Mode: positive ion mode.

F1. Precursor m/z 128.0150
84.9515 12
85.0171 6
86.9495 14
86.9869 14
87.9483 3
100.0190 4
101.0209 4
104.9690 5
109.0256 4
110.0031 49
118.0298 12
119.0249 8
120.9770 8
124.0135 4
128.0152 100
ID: Ion formula C5H6NOS+; adduct and structure open. A better scan would help confirm this. Eluted at 0.2 min.

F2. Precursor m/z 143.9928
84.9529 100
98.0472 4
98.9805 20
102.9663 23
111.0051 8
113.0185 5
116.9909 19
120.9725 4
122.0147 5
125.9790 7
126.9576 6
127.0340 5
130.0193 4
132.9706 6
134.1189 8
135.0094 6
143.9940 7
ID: Likely inorganic or metal-containing ion. Eluted at 0.2 min.

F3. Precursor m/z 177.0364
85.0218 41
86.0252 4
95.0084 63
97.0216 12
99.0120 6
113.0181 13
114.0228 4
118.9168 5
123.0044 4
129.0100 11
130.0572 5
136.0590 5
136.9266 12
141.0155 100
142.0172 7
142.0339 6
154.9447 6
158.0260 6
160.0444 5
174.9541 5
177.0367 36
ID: Tentative composition C4H10NaO6+. Another ion of the same compound would help confirm this. Eluted at 0.3 min.

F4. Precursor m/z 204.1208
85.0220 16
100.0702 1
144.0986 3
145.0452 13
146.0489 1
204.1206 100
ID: Ion formula C9H18NO4+; adduct and structure open. A better scan would help confirm this. Eluted at 0.3 min.

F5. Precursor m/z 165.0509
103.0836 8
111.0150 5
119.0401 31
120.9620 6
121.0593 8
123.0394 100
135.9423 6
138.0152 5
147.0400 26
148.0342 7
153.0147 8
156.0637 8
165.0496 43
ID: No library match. No confident formula. Neutral losses: H2O to 147.0400, C2H2O to 123.0394. Eluted at 0.4 min.

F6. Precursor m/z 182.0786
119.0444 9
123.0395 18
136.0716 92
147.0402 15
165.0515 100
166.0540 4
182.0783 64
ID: Tentative composition C7H13NNaO3+. A better scan would help confirm this. Eluted at 0.4 min.
Annotated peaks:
- m/z 123.0395 C5H8NaO2+ (C2H5NO lost)
- m/z 136.0716 C6H11NNaO+ (CH2O2 lost)
- m/z 165.0515 C7H10NaO3+ (NH3 lost)
- m/z 182.0783 C7H13NNaO3+ precursor

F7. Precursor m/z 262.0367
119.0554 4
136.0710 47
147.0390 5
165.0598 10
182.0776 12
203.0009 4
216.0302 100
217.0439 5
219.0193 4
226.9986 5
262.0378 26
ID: [M+H]+ of C9H11NO6S, probably tyrosine O-sulfate, NC(Cc1ccc(OS(=O)(=O)O)cc1)C(=O)O. Eluted at 0.4 min.
Annotated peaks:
- m/z 203.0009 C7H7O5S+ (C2H5NO lost)
- m/z 216.0302 C8H10NO4S+ (CH2O2 lost)
- m/z 226.9986 C9H7O5S+ (H2O + NH3 lost)
- m/z 262.0378 C9H12NO6S+ precursor
Structure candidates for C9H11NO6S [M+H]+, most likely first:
- tyrosine O-sulfate, NC(Cc1ccc(OS(=O)(=O)O)cc1)C(=O)O 0.70
- other 0.30

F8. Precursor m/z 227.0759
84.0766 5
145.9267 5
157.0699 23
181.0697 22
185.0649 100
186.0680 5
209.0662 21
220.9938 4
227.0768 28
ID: [M+H]+ of C8H10N4O4, probably 5-Acetylamino-6-formylamino-3-methyluracil, CC(=O)Nc1c(NC=O)[nH]c(=O)n(C)c1=O. Class: Organonitrogen compounds. Eluted at 0.4 min.
Annotated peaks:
- m/z 157.0699 C5H9N4O2+ (C3H2O2 lost)
- m/z 181.0697 C7H9N4O2+ (CH2O2 lost)
- m/z 185.0649 C6H9N4O3+ (C2H2O lost)
- m/z 209.0662 C8H9N4O3+ (H2O lost)
- m/z 227.0768 C8H11N4O4+ precursor
Structure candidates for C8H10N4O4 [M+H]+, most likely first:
- 5-Acetylamino-6-formylamino-3-methyluracil, CC(=O)Nc1c(NC=O)[nH]c(=O)n(C)c1=O 0.77
- other 0.23

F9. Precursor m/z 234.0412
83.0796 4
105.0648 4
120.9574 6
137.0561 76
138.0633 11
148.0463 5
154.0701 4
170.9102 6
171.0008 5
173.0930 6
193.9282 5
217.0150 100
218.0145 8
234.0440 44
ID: Ion formula C8H12NO5S+; adduct and structure open. Class: Organic sulfuric acids and derivatives. A better scan would help confirm this. Eluted at 0.4 min.
Annotated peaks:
- m/z 120.9574 C2HO4S+ (C6H11NO lost)
- m/z 217.0150 C8H9O5S+ (NH3 lost)
- m/z 234.0440 C8H12NO5S+ precursor

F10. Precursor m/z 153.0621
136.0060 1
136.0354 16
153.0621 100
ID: Tentative composition C5H10N2NaO2+. A better scan would help confirm this. Eluted at 0.4 min.
Annotated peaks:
- m/z 136.0354 C5H7NNaO2+ (NH3 lost)
- m/z 153.0621 C5H10N2NaO2+ precursor

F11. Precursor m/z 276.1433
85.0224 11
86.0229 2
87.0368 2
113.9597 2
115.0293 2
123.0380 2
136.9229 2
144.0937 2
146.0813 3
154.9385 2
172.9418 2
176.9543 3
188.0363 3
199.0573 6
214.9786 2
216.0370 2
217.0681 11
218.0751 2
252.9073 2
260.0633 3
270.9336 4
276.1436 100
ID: Tentative composition C12H22NO6+. A better scan would help confirm this. Eluted at 0.4 min.

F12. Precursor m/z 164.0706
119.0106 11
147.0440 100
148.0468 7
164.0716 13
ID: Tentatively Tyrosine, NC(Cc1ccc(O)cc1)C(=O)O (C9H11NO3, [M+H-H2O]+). Another ion of the same compound would help confirm this. Eluted at 0.5 min.
Annotated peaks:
- m/z 147.0440 C9H7O2+ (NH3 lost)
- m/z 164.0716 C9H10NO2+ precursor

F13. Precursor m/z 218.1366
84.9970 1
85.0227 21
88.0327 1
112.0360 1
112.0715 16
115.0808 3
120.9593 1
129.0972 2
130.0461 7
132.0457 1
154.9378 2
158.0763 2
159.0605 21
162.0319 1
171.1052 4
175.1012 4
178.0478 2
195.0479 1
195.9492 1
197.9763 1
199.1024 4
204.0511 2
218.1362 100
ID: Ion formula C10H20NO4+; adduct and structure open. Eluted at 0.5 min.

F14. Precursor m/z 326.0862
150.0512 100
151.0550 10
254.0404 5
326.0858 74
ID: Ion formula C14H16NO8+; adduct and structure open. Class: Organooxygen compounds. A better scan would help confirm this. Eluted at 0.5 min.

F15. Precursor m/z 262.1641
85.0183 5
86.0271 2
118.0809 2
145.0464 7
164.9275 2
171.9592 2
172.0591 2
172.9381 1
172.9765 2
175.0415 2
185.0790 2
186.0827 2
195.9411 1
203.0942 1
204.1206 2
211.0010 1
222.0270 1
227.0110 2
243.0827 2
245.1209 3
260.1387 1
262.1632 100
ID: Tentative composition C12H24NO5+. A better scan would help confirm this. Eluted at 0.5 min.

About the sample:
Organism: Homo sapiens
MS platform: maXis
Study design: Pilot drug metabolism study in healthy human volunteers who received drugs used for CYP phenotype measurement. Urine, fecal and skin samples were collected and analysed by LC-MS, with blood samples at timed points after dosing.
Sample: clinical group: healthy; material: urine
Project: DrugMetabolism
